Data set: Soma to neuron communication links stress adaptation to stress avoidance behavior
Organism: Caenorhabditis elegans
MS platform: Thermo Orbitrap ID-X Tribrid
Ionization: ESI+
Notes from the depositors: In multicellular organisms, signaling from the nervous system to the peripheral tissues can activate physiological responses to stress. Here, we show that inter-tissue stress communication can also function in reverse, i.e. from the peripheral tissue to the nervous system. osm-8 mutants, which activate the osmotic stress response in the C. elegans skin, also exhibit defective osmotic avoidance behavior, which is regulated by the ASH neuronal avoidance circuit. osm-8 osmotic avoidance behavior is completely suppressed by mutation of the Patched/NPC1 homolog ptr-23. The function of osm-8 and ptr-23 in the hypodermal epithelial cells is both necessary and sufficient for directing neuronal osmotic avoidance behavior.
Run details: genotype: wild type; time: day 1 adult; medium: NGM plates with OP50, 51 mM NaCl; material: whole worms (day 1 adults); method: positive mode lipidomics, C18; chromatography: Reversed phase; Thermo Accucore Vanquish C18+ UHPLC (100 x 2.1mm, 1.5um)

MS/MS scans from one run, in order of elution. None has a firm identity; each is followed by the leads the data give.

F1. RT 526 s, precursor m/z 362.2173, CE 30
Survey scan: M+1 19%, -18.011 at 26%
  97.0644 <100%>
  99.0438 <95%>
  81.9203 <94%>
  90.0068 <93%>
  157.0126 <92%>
Best ion formula, uncertain: C17H32NO7+. A better scan would help confirm this. Confidence 0.71.
Peaks: 157.0126 = C6H5O5+; 99.0438 = C5H7O2+; 97.0644 = C6H9O+
Structure candidates for C17H28O7 [M+NH4]+, most likely first: [6-oxo-6-(2-prop-2-enoyloxyethoxy)hexyl] 6-hydroxyhexanoate, C=CC(=O)OCCOC(=O)CCCCCOC(=O)CCCCCO, p=0.19; none of these, p=0.81

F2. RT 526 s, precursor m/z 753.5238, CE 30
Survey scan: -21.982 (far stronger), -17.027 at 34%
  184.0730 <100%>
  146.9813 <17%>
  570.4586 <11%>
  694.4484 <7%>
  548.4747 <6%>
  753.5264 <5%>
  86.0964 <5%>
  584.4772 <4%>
Ion formula C40H76NNaO8P+; adduct and structure open. Class: Glycerophospholipids. The selected precursor is its M+1 isotope peak. Confidence 0.93.

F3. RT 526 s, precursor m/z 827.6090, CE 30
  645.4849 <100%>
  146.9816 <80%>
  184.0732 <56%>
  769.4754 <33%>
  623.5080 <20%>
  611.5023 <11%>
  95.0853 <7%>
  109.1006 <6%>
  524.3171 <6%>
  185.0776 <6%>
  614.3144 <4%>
By mass alone: 109.1006 C8H13+, 95.0853 C7H11+. Formula: undetermined. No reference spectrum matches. The spectrum may be mixed.

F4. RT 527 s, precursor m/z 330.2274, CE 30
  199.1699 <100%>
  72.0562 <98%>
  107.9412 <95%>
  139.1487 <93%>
Best ion formula, uncertain: C17H32NO5+. A better scan would help confirm this. The spectrum may be mixed.

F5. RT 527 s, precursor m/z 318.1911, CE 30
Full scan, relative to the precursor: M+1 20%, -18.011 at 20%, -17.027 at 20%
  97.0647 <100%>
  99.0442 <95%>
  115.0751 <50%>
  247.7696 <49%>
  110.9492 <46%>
Best ion formula, uncertain: C15H28NO6+. Confidence 0.64.
Peaks: 115.0751 = C6H11O2+; 99.0442 = C5H7O2+; 97.0647 = C6H9O+

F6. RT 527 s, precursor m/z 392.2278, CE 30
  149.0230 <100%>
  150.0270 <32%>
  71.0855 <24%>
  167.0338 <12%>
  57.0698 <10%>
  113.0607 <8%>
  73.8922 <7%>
Best ion formula, uncertain: C18H34NO8+. Another ion of the same compound would help confirm this. Confidence 0.72. The spectrum may be mixed.
Peaks: 167.0338 = C8H7O4+; 149.0230 = C8H5O3+; 71.0855 = C5H11+; 57.0698 = C4H9+

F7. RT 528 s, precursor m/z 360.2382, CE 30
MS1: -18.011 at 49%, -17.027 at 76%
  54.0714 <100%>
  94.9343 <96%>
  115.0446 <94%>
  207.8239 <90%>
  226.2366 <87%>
Best ion formula, uncertain: C18H34NO6+. A better scan would help confirm this. Some main peaks are unassigned, so the spectrum may be mixed.

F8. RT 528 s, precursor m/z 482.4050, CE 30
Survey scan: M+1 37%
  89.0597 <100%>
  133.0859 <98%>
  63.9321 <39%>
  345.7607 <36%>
Likely formula C25H52O7 ([M+NH4]+, ion C25H56NO7+). A better scan would help confirm this. Confidence 0.92.
Structure candidates for C25H52O7 [M+NH4]+, most likely first: CCCCCCCCCCCCCOCCOCCOCCOCCOCCOCCO, p=0.30; CCCCCCCCCCCC(C)OCCOCCOCCOCCOCCOCCO (in silico), p=0.04; CC(C)CCCCCCCCCCOCCOCCOCCOCCOCCOCCO, p=0.03; none of these, p=0.63

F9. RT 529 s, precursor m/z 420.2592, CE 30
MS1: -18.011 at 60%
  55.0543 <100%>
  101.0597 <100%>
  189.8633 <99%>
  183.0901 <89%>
Best ion formula, uncertain: C20H38NO8+. Another ion of the same compound would help confirm this. Confidence 0.57.
Peaks: 101.0597 = C5H9O2+; 55.0543 = C4H7+

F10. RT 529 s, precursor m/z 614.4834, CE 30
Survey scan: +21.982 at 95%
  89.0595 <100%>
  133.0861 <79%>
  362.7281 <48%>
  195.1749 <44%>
Likely formula C31H64O10 ([M+NH4]+, ion C31H68NO10+). Confidence 0.72.
Peaks: 195.1749 = C13H23O+; 133.0861 = C6H13O3+; 89.0595 = C4H9O2+
Structure candidates for C31H64O10 [M+NH4]+, most likely first: CCCCCCCCCCCCCOCCOCCOCCOCCOCCOCCOCCOCCOCCO, p=0.18; none of these, p=0.82

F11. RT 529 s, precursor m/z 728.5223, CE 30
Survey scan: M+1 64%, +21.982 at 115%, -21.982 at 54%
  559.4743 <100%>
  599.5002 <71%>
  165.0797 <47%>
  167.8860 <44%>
Best ion formula, uncertain: C40H75NO8P+.

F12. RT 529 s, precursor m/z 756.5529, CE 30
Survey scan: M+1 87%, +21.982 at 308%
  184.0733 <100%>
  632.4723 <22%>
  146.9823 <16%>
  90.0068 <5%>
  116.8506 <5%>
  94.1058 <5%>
Likely formula C42H78NO8P ([M+H]+, ion C42H79NO8P+). Confidence 0.78.
Peaks: 184.0733 = C5H15NO4P+

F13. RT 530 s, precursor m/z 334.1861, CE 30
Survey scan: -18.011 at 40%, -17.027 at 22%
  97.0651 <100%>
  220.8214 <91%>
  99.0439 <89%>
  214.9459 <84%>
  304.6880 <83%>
Best ion formula, uncertain: C15H28NO7+. A better scan would help confirm this. Some main peaks are unassigned, so the spectrum may be mixed.

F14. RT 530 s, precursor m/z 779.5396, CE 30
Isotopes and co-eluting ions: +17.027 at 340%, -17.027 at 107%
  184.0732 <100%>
Best ion formula, uncertain: C44H77NO8P+.

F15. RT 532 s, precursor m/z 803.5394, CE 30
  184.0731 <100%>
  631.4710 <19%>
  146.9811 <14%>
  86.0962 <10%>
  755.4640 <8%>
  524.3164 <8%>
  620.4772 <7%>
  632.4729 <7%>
Ion formula C44H78NNaO8P+; adduct and structure open. The selected precursor is its M+1 isotope peak. Confidence 0.97. The spectrum may be mixed.

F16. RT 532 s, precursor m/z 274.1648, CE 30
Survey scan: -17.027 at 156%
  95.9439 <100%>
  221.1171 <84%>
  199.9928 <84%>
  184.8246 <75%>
Ion formula C13H24NO5+; adduct and structure open. A better scan would help confirm this. Some main peaks are unassigned, so the spectrum may be mixed.

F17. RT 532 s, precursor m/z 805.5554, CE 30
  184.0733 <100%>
Probably PC 38:7, C46H78NO8P, as [M+H]+. The selected precursor is its M+1 isotope peak. Confidence 0.88.

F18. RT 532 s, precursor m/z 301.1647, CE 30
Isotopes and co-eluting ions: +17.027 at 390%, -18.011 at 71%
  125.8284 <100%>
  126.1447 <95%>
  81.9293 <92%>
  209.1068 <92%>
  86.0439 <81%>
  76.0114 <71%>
Best ion formula, uncertain: C15H25O6+. Another ion of the same compound would help confirm this. Some main peaks are unassigned, so the spectrum may be mixed.

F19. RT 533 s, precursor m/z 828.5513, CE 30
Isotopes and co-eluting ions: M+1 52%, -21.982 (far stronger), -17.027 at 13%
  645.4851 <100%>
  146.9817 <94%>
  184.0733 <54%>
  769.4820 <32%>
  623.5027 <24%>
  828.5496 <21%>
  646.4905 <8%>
A weak lead: PC 38:6, C46H80NO8P, [M+Na]+. Confidence 0.65.
Peaks: 828.5496 = C46H80NNaO8P+ (precursor); 623.5027 = C41H67O4+; 146.9817 = C2H5NaO4P+
